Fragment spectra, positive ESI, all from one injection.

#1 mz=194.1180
194.1182 999 C11H16NO2+ (precursor)
89.0598 396
109.9589 293
135.1172 142 C10H15+ loss of CHNO2
135.0444 131 C8H7O2+ loss of C3H9N
130.0173 121
93.0699 91 C7H9+
153.9487 90
67.0546 88 C5H7+
133.0864 88
81.0701 85 C6H9+
134.0968 69 C9H12N+ loss of C2H4O2
133.1016 68 C10H13+ loss of CH3NO2
176.1075 66 C11H14NO+ loss of H2O
107.0857 57 C8H11+ loss of C3H5NO2
95.0857 56 C7H11+ loss of C4H5NO2
121.1014 54 C9H13+ loss of C2H3NO2
149.1328 54
177.1278 53
154.1229 45
170.9733 42
108.9611 42
149.9617 42
172.9781 40
137.0966 39 C9H13O+ loss of C2H3NO
159.1171 38
131.0860 37 C10H11+ loss of CH5NO2
91.0544 37 C7H7+
Call: Tentative composition C11H16NO2+. Eluted at 3.7 min.
Possible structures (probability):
(4-carboxyphenyl)methyl-trimethylazanium, C[N+](C)(C)Cc1ccc(C(=O)O)cc1 as [M]+: 0.29
1,3-Benzodioxolylbutanamine, CCC(N)Cc1ccc2c(c1)OCO2 as [M+H]+: 0.08
other: 0.63

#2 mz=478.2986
380.3315 999 C27H42N+ loss of H2O4S
478.2988 449 C27H44NO4S+ (precursor)
398.3419 338 C27H44NO+ loss of SO3
381.3348 296
104.1071 250 C5H14NO+
399.3454 98
184.0738 71
190.0867 55 C11H12NO2+
166.0866 49 C9H12NO2+
130.0655 45 C9H8N+
382.3470 38
208.0973 36
172.0759 31
Call: Tentative composition C27H44NO4S+. Class: Steroids and steroid derivatives. Eluted at 3.7 min.

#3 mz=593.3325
303.1704 999 C17H23N2O3+
344.1730 948 C19H24N2O4+•
180.1022 780 C10H14NO2+
343.1653 295 C19H23N2O4+
345.1793 256
166.0864 110 C9H12NO2+
285.1597 110 C17H21N2O2+
301.1549 103 C17H21N2O3+
390.3000 98 C24H40NO3+
468.2493 91 C26H34N3O5+
470.2644 85 C26H36N3O5+
126.0917 76 C7H12NO+
428.2550 69 C24H34N3O4+
124.0761 51 C7H10NO+
84.0445 50 C4H6NO+
593.3325 47 C33H45N4O6+ (precursor)
469.2566 45
204.0871 38
291.1703 38
164.0710 37
83.0856 37
168.1020 35
186.0766 35
138.0916 33
304.1746 32
55.0547 32
Call: Tentatively Urobilinogen, CCC1=C(C)C(Cc2[nH]c(Cc3[nH]c(CC4NC(=O)C(C)=C4CC)c(C)c3CCC(=O)O)c(CCC(=O)O)c2C)NC1=O (C33H44N4O6, [M+H]+). Eluted at 4.0 min.
Possible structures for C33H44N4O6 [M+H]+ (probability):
Urobilinogen, CCC1=C(C)C(Cc2[nH]c(Cc3[nH]c(CC4NC(=O)C(C)=C4CC)c(C)c3CCC(=O)O)c(CCC(=O)O)c2C)NC1=O: 0.60
CCC1=C(C)C(Cc2[nH]c(Cc3[nH]c(CC4NC(=O)C(CC)=C4C)c(C)c3CCC(=O)O)c(CCC(=O)O)c2C)NC1=O: 0.06
other: 0.34

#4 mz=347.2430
293.2114 999 C18H29O3+ loss of 3 H2O
275.2008 713 C18H27O2+ loss of H8O4
81.0701 229 C6H9+
294.2148 210
95.0856 203 C7H11+
121.1015 184 C9H13+
109.1014 169 C8H13+
276.2042 150
133.1015 148 C10H13+
67.0546 139 C5H7+
153.0913 129 C9H13O2+
257.1902 128 C18H25O+ loss of H10O5
93.0700 117 C7H9+
167.1069 115 C10H15O2+
147.1171 113 C11H15+
145.1015 107 C11H13+
311.2219 104 C18H31O4+ loss of 2 H2O
107.0857 99 C8H11+
265.2165 89 C17H29O2+ loss of CH6O4
135.1172 86 C10H15+
131.0859 83 C10H11+
149.0964 83 C10H13O+
159.1170 79 C12H15+
119.0858 78 C9H11+
79.0545 76 C6H7+
69.0703 72 C5H9+
83.0857 71 C6H11+
239.1796 69
Call: C18H35O6+; most likely C18H34O6 as [M+H]+. No structure assigned. Class: Fatty Acyls. Eluted at 3.8 min.
Possible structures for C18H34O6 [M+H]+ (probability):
Phloionic acid, O=C(O)CCCCCCCC(O)C(O)CCCCCCCC(=O)O: 0.30
other: 0.70

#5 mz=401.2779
401.2777 999 C22H38N2NaO3+ (precursor)
180.1023 72 C10H14NO2+
81.0701 62 C6H9+
95.0856 51 C7H11+
83.0857 37 C6H11+
107.0856 33 C8H11+
69.0702 31 C5H9+
119.0859 31 C9H11+
126.0917 29 C7H12NO+
145.1015 29 C11H13+
234.0759 29
133.1015 28 C10H13+
67.0546 27 C5H7+
93.0701 26 C7H9+
135.0809 26 C9H11O+
109.1013 26 C8H13+
121.1013 24 C9H13+
55.0548 23 C4H7+
383.2667 21 C22H36N2NaO2+ loss of H2O
285.1843 21
131.0859 20 C10H11+
105.0700 20 C8H9+
329.2483 18 C22H33O2+ loss of H5N2NaO
123.1170 18 C9H15+
349.2367 18
79.0545 17 C6H7+
313.1797 17
159.1171 17 C12H15+
Call: C22H38N2NaO3+; most likely C22H38N2O3 as [M+Na]+. No structure assigned. Another ion of the same compound would help confirm this. Eluted at 3.9 min.

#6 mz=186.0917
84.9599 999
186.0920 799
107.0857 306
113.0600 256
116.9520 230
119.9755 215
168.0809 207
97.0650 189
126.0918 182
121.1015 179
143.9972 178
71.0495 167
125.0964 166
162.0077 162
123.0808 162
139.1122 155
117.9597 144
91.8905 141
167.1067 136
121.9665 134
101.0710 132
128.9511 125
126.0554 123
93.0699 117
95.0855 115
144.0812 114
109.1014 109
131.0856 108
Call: Tentative composition C12H12NO+. Much of the strong signal is not assigned to this ion. Eluted at 3.7 min.

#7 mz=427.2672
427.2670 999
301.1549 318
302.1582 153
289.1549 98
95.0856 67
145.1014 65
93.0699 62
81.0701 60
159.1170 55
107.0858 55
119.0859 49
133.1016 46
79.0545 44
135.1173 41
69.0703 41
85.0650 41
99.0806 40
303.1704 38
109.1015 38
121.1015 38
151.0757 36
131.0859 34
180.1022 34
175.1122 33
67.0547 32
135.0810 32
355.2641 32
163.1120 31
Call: Fragments with one fitting formula: 163.1120 C11H15O+, 159.1170 C12H15+, 145.1014 C11H13+, 135.1173 C10H15+, 135.0810 C9H11O+, 133.1016 C10H13+, 131.0859 C10H11+, 121.1015 C9H13+, 119.0859 C9H11+, 109.1015 C8H13+, 107.0858 C8H11+, 99.0806 C6H11O+, 95.0856 C7H11+, 93.0699 C7H9+, 85.0650 C5H9O+, 81.0701 C6H9+, 79.0545 C6H7+, 69.0703 C5H9+, 67.0547 C5H7+. Eluted at 4.0 min.

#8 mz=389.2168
255.1593 999 C14H23O4+
149.0236 827 C8H5O3+
219.1383 594
237.1487 545 C14H21O3+
173.1329 394 C13H17+
95.0856 354 C7H11+
85.0649 318 C5H9O+
264.1230 281
81.0701 281 C6H9+
107.0858 263 C8H11+
201.1281 253 C14H17O+
121.0651 219 C8H9O+
209.1540 214 C13H21O2+
135.0808 209 C9H11O+
93.0700 207 C7H9+
353.2486 199
191.1433 197 C13H19O+
71.0859 166 C5H11+
119.0858 156 C9H11+
183.1176 155 C14H15+
109.1014 150 C8H13+
145.1014 148 C11H13+
256.1627 146
69.0702 142 C5H9+
167.1434 140 C11H19O+
57.0704 138 C4H9+
147.1170 137 C11H15+
299.2004 137
Call: C19H33O8+; most likely C19H32O8 as [M+H]+. No structure assigned. Eluted at 3.7 min.

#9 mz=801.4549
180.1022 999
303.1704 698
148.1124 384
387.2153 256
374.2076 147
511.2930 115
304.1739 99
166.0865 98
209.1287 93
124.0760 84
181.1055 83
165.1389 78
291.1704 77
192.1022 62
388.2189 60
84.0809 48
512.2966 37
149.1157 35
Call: Fragments with one fitting formula: 165.1389 C10H17N2+, 148.1124 C10H14N+, 124.0760 C7H10NO+. Eluted at 3.8 min.

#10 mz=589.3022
464.2183 999 C26H30N3O5+
465.2245 660
348.2073 629 C22H26N3O+
346.1916 584 C22H24N3O+
299.1392 513 C17H19N2O3+
466.2327 371
406.2126 337 C24H28N3O3+
333.1835 332 C21H23N3O+•
392.1972 213 C23H26N3O3+
421.2362 198 C25H31N3O3+•
301.1548 150 C17H21N2O3+
349.2104 138
347.1952 134
589.3026 124 C33H41N4O6+ (precursor)
405.2041 106 C21H29N2O6+
407.2157 94
180.1018 87 C10H14NO2+
447.2158 85
343.1655 60 C19H23N2O4+
334.1880 58
393.2014 57
297.1238 53 C17H17N2O3+
108.0811 45 C7H10N+
422.2398 40
121.0889 39
211.1236 37
300.1431 33
332.1763 32
Call: C33H41N4O6+; most likely C33H40N4O6 as [M+H]+. No structure assigned. Eluted at 3.8 min.
Possible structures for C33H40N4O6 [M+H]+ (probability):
CC=C1C(=CC2=NC(=Cc3[nH]c(CC4NC(=O)C(CC)=C4C)c(C)c3CCC(=O)O)C(CCC(=O)O)=C2C)NC(=O)C1C (in silico): 0.10
other: 0.90

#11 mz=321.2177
196.1337 999 C11H18NO2+
62.0605 762 C2H8NO+
243.1130 539
95.0855 339 C7H11+
136.1125 330 C9H14N+
91.0542 307 C7H7+
111.0807 298 C7H11O+
196.0974 282 C10H14NO3+
93.0700 254 C7H9+
81.0700 253 C6H9+
57.0340 219 C3H5O+
109.1013 217 C8H13+
289.1189 202
91.8919 198
85.0650 195 C5H9O+
261.1961 194 C16H25N2O+ loss of C2H4O2
67.0546 187 C5H7+
126.0917 175 C7H12NO+
134.0969 172 C9H12N+
55.0548 152 C4H7+
121.1014 151 C9H13+
113.0600 143 C6H9O2+
99.0441 140 C5H7O2+
119.0857 136 C9H11+
97.0649 133 C6H9O+
178.1235 128 C11H16NO+
69.0702 128 C5H9+
135.1170 122 C10H15+
Call: Tentative composition C18H29N2O3+. This scan alone may not settle the call. Eluted at 3.8 min.

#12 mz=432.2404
146.0274 999 C5H8NO2S+
293.2113 556 C18H29O3+
144.0448 468 C9H6NO+
228.1055 412 C11H18NO2S+
414.2314 287 C21H36NO5S+ loss of H2O
81.0701 173 C6H9+
95.0857 159 C7H11+
100.0217 148 C4H6NS+
244.1366 140 C12H22NO2S+
201.0951 135 C10H17O2S+
166.0865 128 C9H12NO2+
432.2407 127 C21H38NO6S+ (precursor)
67.0546 123 C5H7+
294.2147 110
125.0963 109 C8H13O+
121.1016 105 C9H13+
109.1016 96 C8H13+
314.1419 86 C15H24NO4S+
93.0700 82 C7H9+
97.1014 81 C7H13+
309.1240 81
119.0859 76 C9H11+
133.1014 76 C10H13+
131.0859 74 C10H11+
180.1022 70 C10H14NO2+
107.0857 70 C8H11+
85.0650 69 C5H9O+
99.0806 69 C6H11O+
Call: C21H38NO6S+; most likely C21H37NO6S as [M+H]+. No structure assigned. This scan alone may not settle the call. Eluted at 3.8 min.

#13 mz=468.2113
344.1732 999 C19H24N2O4+•
81.0701 802 C6H9+
98.9843 650
109.1014 488 C8H13+
95.0856 464 C7H11+
107.0857 445 C8H11+
99.0806 412 C6H11O+
180.1023 412 C10H14NO2+
93.0699 371 C7H9+
159.1168 369 C12H15+
121.1014 364 C9H13+
397.3107 337
173.0213 317
133.1016 315 C10H13+
415.3219 308
85.0650 307 C5H9O+
119.0859 302 C9H11+
345.1768 266
401.2776 264
161.1326 262 C12H17+
135.1172 261 C10H15+
105.0701 261 C8H9+
185.1330 260 C14H17+
173.1328 256 C13H17+
145.1013 253 C11H13+
221.1536 232 C14H21O2+
147.1169 214 C11H15+
199.1490 208 C15H19+
Call: C25H30N3O6+; most likely C25H29N3O6 as [M+H]+. No structure assigned. This scan alone may not settle the call. Eluted at 3.9 min.

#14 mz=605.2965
180.1022 999 C10H14NO2+
303.1704 423 C17H23N2O3+
303.1344 120 C16H19N2O4+
124.0761 89 C7H10NO+
181.1055 77
285.1235 75 C16H17N2O3+
301.1550 56 C17H21N2O3+
315.1342 56 C17H19N2O4+
304.1738 54
305.1499 38
287.1389 36
345.1452 30
255.1127 30
Call: C33H41N4O7+; most likely C33H40N4O7 as [M+H]+. No structure assigned. Eluted at 3.7 min.

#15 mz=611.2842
180.1022 999 C10H14NO2+
303.1705 195 C17H23N2O3+
181.1055 149
304.1744 46
124.0760 35
Call: C33H40N4NaO6+; most likely C33H40N4O6 as [M+Na]+. No structure assigned. This scan alone may not settle the call. Eluted at 3.8 min.
Possible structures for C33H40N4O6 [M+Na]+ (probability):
C=CC1=C(C)C(Cc2[nH]c(Cc3[nH]c(CC4NC(=O)C(C)=C4C=C)c(C)c3CCC(=O)O)c(CCC(=O)O)c2C)NC1=O: 0.17
other: 0.83

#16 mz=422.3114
277.2163 999 C18H29O2+
173.1176 845 C9H17O3+
81.0701 729 C6H9+
195.1384 672 C12H19O2+
189.1125 571 C9H17O4+
155.1068 562 C9H15O2+
67.0546 485 C5H7+
125.0964 479 C8H13O+
177.1277 460 C12H17O+
99.0805 424 C6H11O+
123.1170 404 C9H15+
159.1170 399 C12H15+
109.1013 384 C8H13+
71.0858 368 C5H11+
97.1013 363 C7H13+
179.1433 328 C12H19O+
149.1327 312 C11H17+
95.0856 307 C7H11+
161.1326 302 C12H17+
269.1748 295
151.1120 290 C10H15O+
355.1177 280
93.0699 275 C7H9+
135.1171 264 C10H15+
103.0391 227 C4H7O3+
215.1644 227 C12H23O3+
83.0857 217 C6H11+
295.2269 210 C18H31O3+
Call: Likely the lipid MG 18:1;O3 (C21H40O7, [M+NH4]+). Eluted at 3.8 min.

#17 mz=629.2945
313.1523 999
202.0842 736 C10H13NNaO2+
180.1024 367 C10H14NO2+
327.1317 354
315.1680 257
325.1519 231
353.2301 207
295.1420 177 C16H20N2NaO2+
381.1427 109
328.1359 97
203.0882 94
314.1554 91
91.8904 77
171.0657 73 C8H11O4+
147.0659 67
188.0690 64 C9H11NNaO2+
303.1711 61 C17H23N2O3+
326.1233 60 C15H20NO7+
146.0579 54 C7H9NNaO+
258.7285 52
427.3573 52
84.0809 50 C5H10N+
354.2329 49
422.1213 48 C21H21NNaO7+
304.2264 46
176.8865 46
385.9592 45
224.1267 44 C10H19NNaO3+
Call: C33H42N4NaO7+; most likely C33H42N4O7 as [M+Na]+. No structure assigned. Eluted at 3.9 min.

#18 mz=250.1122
182.0500 999 C6H8N5S+ loss of C5H8
250.1124 601 C11H16N5S+ (precursor)
194.0501 205 C7H8N5S+ loss of C4H8
120.0810 198 C8H10N+
166.0864 164
69.0703 163 C5H9+
81.0701 143 C6H9+
95.0856 80 C7H11+
93.0701 75 C7H9+
86.0966 69 C5H12N+
183.0536 61
158.0602 60
57.0703 58 C4H9+
67.0545 54 C5H7+
149.1330 53
121.1014 53
119.0859 49
135.1171 48
107.0858 44 C8H11+
109.1014 42 C8H13+
105.0702 40
219.1133 38
91.8913 36
83.0858 33
134.0466 33
55.0547 32
71.0859 30
Call: [M+H]+ of C11H15N5S; a weak lead is N-(3-methylbut-2-enyl)-2-methylsulfanyl-7H-purin-6-amine, CSc1nc(NCC=C(C)C)c2[nH]cnc2n1 or something close to it. Eluted at 3.8 min.
Possible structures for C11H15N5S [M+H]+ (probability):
N-(3-methylbut-2-enyl)-2-methylsulfanyl-7H-purin-6-amine, CSc1nc(NCC=C(C)C)c2[nH]cnc2n1: 0.41
other: 0.59

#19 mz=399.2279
168.1022 999 C9H14NO2+
293.1861 345 C16H25N2O3+
107.0493 297 C7H7O+
275.1756 156 C16H23N2O2+
108.0809 143 C7H10N+
274.1440 141 C16H20NO3+
150.0916 140 C9H12NO+
169.1055 92
180.1022 77 C10H14NO2+
294.1896 58
126.0916 45 C7H12NO+
Call: C23H31N2O4+; most likely C23H30N2O4 as [M+H]+. No structure assigned. Eluted at 3.8 min.

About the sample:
Sample origin: Homo sapiens
Mass spectrometer: Q Exactive
Study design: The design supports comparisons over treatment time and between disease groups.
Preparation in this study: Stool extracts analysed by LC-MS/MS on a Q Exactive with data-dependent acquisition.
Clinical group: ulcerative colitis
Material: feces
Time: week 2
Dataset: Untargeted Metabolomics Samples UCSD
